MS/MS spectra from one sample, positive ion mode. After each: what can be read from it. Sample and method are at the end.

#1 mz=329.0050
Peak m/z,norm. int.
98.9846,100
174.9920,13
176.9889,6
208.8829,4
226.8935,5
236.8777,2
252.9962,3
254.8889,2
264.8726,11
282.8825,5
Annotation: Likely inorganic or metal-containing ion. Estimated probability 0.80. RT = 277 s

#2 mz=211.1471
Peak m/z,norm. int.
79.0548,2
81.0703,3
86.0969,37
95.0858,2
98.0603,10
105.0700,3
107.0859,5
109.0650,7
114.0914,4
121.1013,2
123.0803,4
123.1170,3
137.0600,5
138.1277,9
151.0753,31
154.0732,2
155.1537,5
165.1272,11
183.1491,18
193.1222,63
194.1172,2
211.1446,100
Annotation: Ion formula C11H19N2O2+; adduct and structure open. Estimated probability 0.92. RT = 385 s.
Peak assignments: 211.1446 C11H19N2O2+ precursor; 183.1491 C10H19N2O+ loss of CO; 151.0753 C9H11O2+ loss of C2H8N2; 138.1277 C9H16N+ loss of C2H3NO2; 137.0600 C8H9O2+ loss of C3H10N2; 123.1170 C9H15+ loss of C2H4N2O2; 123.0803 C8H11O+ loss of C3H8N2O; 114.0914 C6H12NO+ loss of C5H7NO; 109.0650 C7H9O+; 107.0859 C8H11+; 105.0700 C8H9+; 98.0603 C5H8NO+; 86.0969 C5H12N+; 81.0703 C6H9+

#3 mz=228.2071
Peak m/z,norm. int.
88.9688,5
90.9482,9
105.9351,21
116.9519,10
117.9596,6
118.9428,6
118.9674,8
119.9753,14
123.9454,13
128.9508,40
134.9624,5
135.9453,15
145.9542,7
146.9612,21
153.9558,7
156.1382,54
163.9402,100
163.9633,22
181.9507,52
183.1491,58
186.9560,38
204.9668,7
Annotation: Likely inorganic or metal-containing ion. Estimated probability 0.80. RT = 270 s

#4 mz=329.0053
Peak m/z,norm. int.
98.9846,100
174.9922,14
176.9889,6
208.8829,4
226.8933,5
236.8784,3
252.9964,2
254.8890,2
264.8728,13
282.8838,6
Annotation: Likely inorganic or metal-containing ion. Estimated probability 0.80. RT = 323 s

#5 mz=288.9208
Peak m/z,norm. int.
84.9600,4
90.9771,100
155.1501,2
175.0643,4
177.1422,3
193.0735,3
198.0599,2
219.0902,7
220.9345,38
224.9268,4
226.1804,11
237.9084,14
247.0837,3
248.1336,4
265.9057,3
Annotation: Likely inorganic or metal-containing ion. Estimated probability 0.80. RT = 317 s

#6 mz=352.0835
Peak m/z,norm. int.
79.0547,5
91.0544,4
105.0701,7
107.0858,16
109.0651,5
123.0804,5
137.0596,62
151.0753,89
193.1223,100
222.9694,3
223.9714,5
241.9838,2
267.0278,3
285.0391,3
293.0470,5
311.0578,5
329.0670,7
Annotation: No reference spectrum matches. Tentative formulas, best first: C11H18N3O8S+ 0.21. Low-mass fragments fit 107.0858 C8H11+, 105.0701 C8H9+. RT = 312 s

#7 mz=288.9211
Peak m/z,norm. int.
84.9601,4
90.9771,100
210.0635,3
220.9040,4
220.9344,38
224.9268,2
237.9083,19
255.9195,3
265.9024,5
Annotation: Likely inorganic or metal-containing ion. Estimated probability 0.80. RT = 263 s

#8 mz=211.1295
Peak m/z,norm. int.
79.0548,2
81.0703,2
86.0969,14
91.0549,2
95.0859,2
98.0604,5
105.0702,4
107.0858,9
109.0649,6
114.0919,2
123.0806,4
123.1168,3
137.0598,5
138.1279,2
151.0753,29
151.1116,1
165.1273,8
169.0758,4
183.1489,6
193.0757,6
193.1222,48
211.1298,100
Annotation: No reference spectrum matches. No formula scored well. RT = 340 s

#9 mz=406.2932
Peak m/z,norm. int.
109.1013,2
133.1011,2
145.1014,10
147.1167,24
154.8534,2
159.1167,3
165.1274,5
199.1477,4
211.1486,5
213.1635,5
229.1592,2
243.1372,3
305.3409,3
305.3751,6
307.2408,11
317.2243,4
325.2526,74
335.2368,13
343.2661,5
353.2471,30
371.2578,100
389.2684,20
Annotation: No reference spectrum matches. No formula scored well. Low-mass fragments fit 147.1167 C11H15+, 145.1014 C11H13+. RT = 381 s

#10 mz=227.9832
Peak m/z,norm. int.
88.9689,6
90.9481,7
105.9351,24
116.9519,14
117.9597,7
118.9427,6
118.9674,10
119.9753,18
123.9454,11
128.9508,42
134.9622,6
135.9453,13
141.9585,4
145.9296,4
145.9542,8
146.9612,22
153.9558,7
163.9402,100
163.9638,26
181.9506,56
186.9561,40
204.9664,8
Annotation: Likely inorganic or metal-containing ion. Estimated probability 0.80. RT = 329 s

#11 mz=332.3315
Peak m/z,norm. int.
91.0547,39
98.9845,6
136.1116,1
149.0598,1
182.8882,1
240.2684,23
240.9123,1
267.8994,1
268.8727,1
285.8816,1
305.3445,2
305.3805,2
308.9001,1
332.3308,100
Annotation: [M]+ of C23H42N; probably Benzyl-dimethyl-tetradecylammonium, CCCCCCCCCCCCCC[N+](C)(C)Cc1ccccc1 or a near isomer. This scan alone may not settle the call. Estimated probability 0.72. RT = 379 s.
Structure candidates, most likely first: Benzyl-dimethyl-tetradecylammonium, CCCCCCCCCCCCCC[N+](C)(C)Cc1ccccc1 as [M]+ 31%; Piptamine(antibiotic), CCCCCCCCCCCCCCCN(C)Cc1ccccc1 as [M+H]+ 3%; other 66%
Peak assignments: 332.3308 C23H42N+ precursor; 240.2684 C16H34N+ loss of C7H8; 91.0547 C7H7+

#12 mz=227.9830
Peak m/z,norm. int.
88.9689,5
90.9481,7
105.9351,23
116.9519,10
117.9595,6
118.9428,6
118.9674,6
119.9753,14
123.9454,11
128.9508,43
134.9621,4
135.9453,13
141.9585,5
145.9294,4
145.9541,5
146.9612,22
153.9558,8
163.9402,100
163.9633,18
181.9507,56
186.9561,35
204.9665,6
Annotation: Likely inorganic or metal-containing ion. Estimated probability 0.80. RT = 278 s

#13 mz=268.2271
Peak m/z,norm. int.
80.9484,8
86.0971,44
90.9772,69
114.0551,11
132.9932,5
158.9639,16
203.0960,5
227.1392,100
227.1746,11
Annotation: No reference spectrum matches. No formula scored well. Low-mass fragments fit 114.0551 C5H8NO2+, 86.0971 C5H12N+. RT = 386 s

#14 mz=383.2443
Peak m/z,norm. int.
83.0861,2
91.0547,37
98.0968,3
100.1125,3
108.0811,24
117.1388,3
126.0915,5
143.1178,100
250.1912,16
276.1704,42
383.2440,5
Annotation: [M+H]+ of C22H30N4O2, probably 1-benzyl-3-[6-(benzylcarbamoylamino)hexyl]urea, O=C(NCCCCCCNC(=O)NCc1ccccc1)NCc1ccccc1. Estimated probability 0.74. RT = 345 s.
Structure candidates for C22H30N4O2 [M+H]+, most likely first: 1-benzyl-3-[6-(benzylcarbamoylamino)hexyl]urea, O=C(NCCCCCCNC(=O)NCc1ccccc1)NCc1ccccc1 74%; other 26%
Peak assignments: 383.2440 C22H31N4O2+ precursor; 276.1704 C15H22N3O2+ (piece *C(=O)NCCCCCCNC(=O)NCc1ccccc1); 250.1912 C14H24N3O+ (piece *NCCCCCCNC(=O)NCc1ccccc1); 143.1178 C7H15N2O+; 126.0915 C7H12NO+; 108.0811 C7H10N+ (piece *NCc1ccccc1); 91.0547 C7H7+ benzyl/tropylium

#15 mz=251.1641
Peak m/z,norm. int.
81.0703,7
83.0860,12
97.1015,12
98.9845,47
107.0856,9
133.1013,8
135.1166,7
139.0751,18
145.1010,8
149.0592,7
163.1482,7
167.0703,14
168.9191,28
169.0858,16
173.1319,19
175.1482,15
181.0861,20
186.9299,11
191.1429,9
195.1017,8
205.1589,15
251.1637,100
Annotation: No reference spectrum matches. No formula scored well. Losses from the precursor: C2H4O2 to 191.1429. Low-mass fragments fit 163.1482 C12H19+, 145.1010 C11H13+, 135.1166 C10H15+, 133.1013 C10H13+, 107.0856 C8H11+, 97.1015 C7H13+, 83.0860 C6H11+, 81.0703 C6H9+. RT = 324 s

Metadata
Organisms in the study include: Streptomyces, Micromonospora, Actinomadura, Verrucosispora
Acquired on: Q Exactive
Preparation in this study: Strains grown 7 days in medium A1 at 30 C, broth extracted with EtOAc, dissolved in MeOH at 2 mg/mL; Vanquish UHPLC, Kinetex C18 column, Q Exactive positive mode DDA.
Run details: extract: ethyl acetate; material: bacterial culture crude extract; method: Q Exactive, C18, positive mode; strain: PTE-019; time: 7 days; medium: medium A1
Dataset: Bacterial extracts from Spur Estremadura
